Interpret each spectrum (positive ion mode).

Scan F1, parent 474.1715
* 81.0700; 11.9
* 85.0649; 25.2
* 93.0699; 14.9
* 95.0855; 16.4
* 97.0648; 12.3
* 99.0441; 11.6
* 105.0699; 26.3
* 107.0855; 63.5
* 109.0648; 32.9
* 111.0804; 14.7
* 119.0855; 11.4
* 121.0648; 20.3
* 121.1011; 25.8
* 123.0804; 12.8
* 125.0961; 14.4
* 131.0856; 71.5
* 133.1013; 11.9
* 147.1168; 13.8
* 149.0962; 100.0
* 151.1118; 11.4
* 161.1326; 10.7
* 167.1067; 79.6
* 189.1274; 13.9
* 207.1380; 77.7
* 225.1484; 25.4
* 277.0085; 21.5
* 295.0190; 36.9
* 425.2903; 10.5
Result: Low-mass fragments fit 161.1326 C12H17+, 119.0855 C9H11+, 111.0804 C7H11O+, 109.0648 C7H9O+, 107.0855 C8H11+, 105.0699 C8H9+, 99.0441 C5H7O2+, 97.0648 C6H9O+, 95.0855 C7H11+, 93.0699 C7H9+, 85.0649 C5H9O+, 81.0700 C6H9+. Tentative formulas, best first: C19H28N3O11+, score 0.47. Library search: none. RT = 10.5 min

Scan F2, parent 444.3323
* 81.0701; 44.7 C6H9+
* 85.0649; 100.0 C5H9O+
* 93.0700; 63.5 C7H9+
* 95.0492; 36.5 C6H7O+
* 95.0856; 67.8 C7H11+
* 99.0441; 36.0 C5H7O2+
* 107.0856; 65.5 C8H11+
* 109.0650; 41.8 C7H9O+
* 109.1013; 44.0 C8H13+
* 111.0806; 63.2 C7H11O+
* 121.0649; 46.4
* 121.1012; 46.2
* 123.0805; 41.2
* 125.0962; 56.7
* 133.1013; 44.1
* 135.1170; 35.6 C10H15+
* 147.1171; 41.4
* 149.0963; 36.0
* 149.1327; 50.6 C11H17+
* 151.1118; 39.6
* 167.1068; 62.1
* 169.1226; 38.9 C10H17O2+
* 207.1382; 57.3 C13H19O2+
* 223.1331; 46.0 C13H19O3+
* 251.2006; 38.3 C16H27O2+
* 259.2061; 49.9
* 277.2163; 79.3
* 295.2270; 37.3 C18H31O3+
Result: Tentative composition C24H46NO6+. RT = 10.6 min

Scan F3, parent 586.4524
* 81.0701; 8.5 C6H9+
* 85.0649; 18.8 C5H9O+
* 85.1013; 34.1 C6H13+
* 87.0442; 9.0 C4H7O2+
* 89.0598; 100.0 C4H9O2+
* 93.0699; 11.3 C7H9+
* 95.0492; 10.4 C6H7O+
* 95.0856; 11.3 C7H11+
* 99.0441; 11.9 C5H7O2+
* 107.0855; 12.7 C8H11+
* 109.0649; 13.6 C7H9O+
* 111.0805; 14.4 C7H11O+
* 121.1012; 10.2
* 123.0805; 10.1
* 125.0960; 10.4
* 131.1067; 12.3 C7H15O2+
* 133.0860; 30.3
* 133.1012; 11.5
* 145.1011; 8.0
* 149.0964; 8.7
* 151.1118; 10.4
* 153.0910; 9.1
* 167.1069; 15.2
* 169.1225; 8.5 C10H17O2+
* 177.1122; 9.8 C8H17O4+
* 183.1015; 9.6 C10H15O3+
* 229.2166; 12.8 C14H29O2+
* 273.2429; 8.1 C16H33O3+
Result: Tentative composition C29H64NO10+. RT = 10.6 min

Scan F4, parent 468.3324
* 81.0700; 26.1 C6H9+
* 85.0649; 40.4 C5H9O+
* 93.0699; 37.3 C7H9+
* 95.0492; 23.5 C6H7O+
* 95.0855; 37.7 C7H11+
* 99.0440; 33.4 C5H7O2+
* 107.0855; 47.2 C8H11+
* 109.0649; 32.1 C7H9O+
* 109.1012; 34.1 C8H13+
* 111.0805; 29.3 C7H11O+
* 119.0856; 23.8 C9H11+
* 121.1012; 37.3
* 123.0804; 27.9
* 125.0961; 29.6
* 133.1012; 34.8
* 149.0234; 100.0 C8H5O3+
* 149.0962; 29.1
* 151.1118; 36.8
* 153.0911; 23.6
* 155.1067; 32.7 C9H15O2+
* 167.0338; 22.8 C8H7O4+
* 167.1067; 41.6
* 181.1222; 23.7 C11H17O2+
* 183.1019; 27.2 C10H15O3+
* 207.1378; 26.4 C13H19O2+
* 383.2589; 23.6 C25H35O3+ (loss of CH11NO3)
* 401.2702; 34.4
* 419.2822; 25.0
Result: C26H46NO6+; most likely C26H42O6 as [M+NH4]+. No structure assigned. RT = 10.5 min

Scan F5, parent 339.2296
* 81.0701; 5.7 C6H9+
* 82.9894; 14.8 H4O3P+
* 83.0857; 9.1 C6H11+
* 85.0650; 5.6 C5H9O+
* 89.0598; 81.7 C4H9O2+
* 93.0700; 5.0 C7H9+
* 95.0492; 12.5 C6H7O+
* 95.0856; 7.1 C7H11+
* 101.0961; 19.4 C6H13O+
* 107.0704; 5.0
* 107.0855; 5.8 C8H11+
* 109.0050; 5.4 C2H6O3P+
* 109.0649; 5.0 C7H9O+
* 109.1012; 4.8 C8H13+
* 111.0805; 4.0
* 113.0597; 8.3 C6H9O2+
* 119.0855; 4.1 C9H11+
* 121.1012; 6.7
* 123.0804; 4.0
* 125.0962; 5.1
* 133.1012; 5.0
* 135.0206; 9.8 C4H8O3P+
* 145.1224; 27.7 C8H17O2+
* 151.1118; 3.7
* 153.0312; 15.5 C4H10O4P+
* 163.1330; 16.0
* 171.0417; 13.3 C4H12O5P+
* 227.1044; 100.0 C8H20O5P+
Result: Tentative composition C16H36O5P+. Likely class: Organooxygen compounds. RT = 10.5 min

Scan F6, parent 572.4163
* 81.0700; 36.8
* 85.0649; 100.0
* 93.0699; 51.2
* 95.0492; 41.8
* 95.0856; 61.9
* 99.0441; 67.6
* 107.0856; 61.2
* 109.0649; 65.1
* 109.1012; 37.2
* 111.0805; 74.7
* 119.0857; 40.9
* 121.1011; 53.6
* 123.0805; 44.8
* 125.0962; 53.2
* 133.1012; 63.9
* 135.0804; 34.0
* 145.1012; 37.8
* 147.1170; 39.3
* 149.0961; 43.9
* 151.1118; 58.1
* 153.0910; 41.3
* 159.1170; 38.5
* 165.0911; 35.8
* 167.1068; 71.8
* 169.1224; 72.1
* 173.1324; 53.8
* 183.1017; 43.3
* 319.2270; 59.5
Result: Tentative formulas, best first: C31H58NO8+, score 0.75. Assuming C31H58NO8+: main product ions: 183.1017 C10H15O3+, 173.1324 C13H17+, 169.1224 C10H17O2+, 159.1170 C12H15+, 119.0857 C9H11+, 111.0805 C7H11O+, 109.1012 C8H13+, 109.0649 C7H9O+, 107.0856 C8H11+, 99.0441 C5H7O2+, 95.0856 C7H11+, 95.0492 C6H7O+, 93.0699 C7H9+, 85.0649 C5H9O+, 81.0700 C6H9+. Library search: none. RT = 10.6 min

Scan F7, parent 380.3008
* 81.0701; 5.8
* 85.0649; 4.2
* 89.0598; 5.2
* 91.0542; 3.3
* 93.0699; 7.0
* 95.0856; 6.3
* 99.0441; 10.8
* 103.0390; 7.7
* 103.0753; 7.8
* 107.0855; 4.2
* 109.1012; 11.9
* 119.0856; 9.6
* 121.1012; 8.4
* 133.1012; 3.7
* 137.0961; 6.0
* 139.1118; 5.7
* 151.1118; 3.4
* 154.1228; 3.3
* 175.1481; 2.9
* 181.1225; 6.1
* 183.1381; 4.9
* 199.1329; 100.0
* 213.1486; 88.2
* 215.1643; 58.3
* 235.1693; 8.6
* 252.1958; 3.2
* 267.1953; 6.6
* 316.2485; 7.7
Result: C19H42NO6+; most likely C19H38O6 as [M+NH4]+. No structure assigned. Some main peaks are unassigned, so the spectrum may be mixed. RT = 10.5 min

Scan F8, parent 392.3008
* 81.0701; 8.2 C6H9+
* 85.0650; 7.8 C5H9O+
* 93.0699; 10.4 C7H9+
* 95.0855; 8.4 C7H11+
* 99.0441; 4.1 C5H7O2+
* 99.0805; 7.9 C6H11O+
* 103.0753; 4.8 C5H11O2+
* 105.0700; 4.7 C8H9+
* 107.0855; 13.0 C8H11+
* 109.0649; 4.4 C7H9O+
* 109.1012; 11.4 C8H13+
* 119.0855; 6.1 C9H11+
* 121.1012; 9.1
* 125.0960; 5.2
* 133.1012; 6.2
* 135.1168; 9.7 C10H15+
* 137.0961; 13.5
* 145.1012; 12.4
* 149.0963; 4.5
* 151.1116; 4.1
* 159.1168; 4.0 C12H15+
* 163.1118; 28.1 C11H15O+
* 163.1322; 4.4 C8H19O3+
* 167.1069; 6.0
* 181.1223; 46.1 C11H17O2+
* 199.1328; 100.0 C11H19O3+
* 261.1851; 8.0 C17H25O2+
* 279.1958; 14.2 C17H27O3+
Result: Tentative composition C20H42NO6+. RT = 10.6 min

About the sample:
Source given for the study: environmental samples
MS platform: Q Exactive
Study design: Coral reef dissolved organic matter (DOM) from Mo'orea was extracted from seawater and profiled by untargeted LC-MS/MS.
Method: Q Exactive LC-MS/MS, PPL extract
Setting: coral reef, Mo'orea
Material: seawater DOM (PPL extract)
Dataset: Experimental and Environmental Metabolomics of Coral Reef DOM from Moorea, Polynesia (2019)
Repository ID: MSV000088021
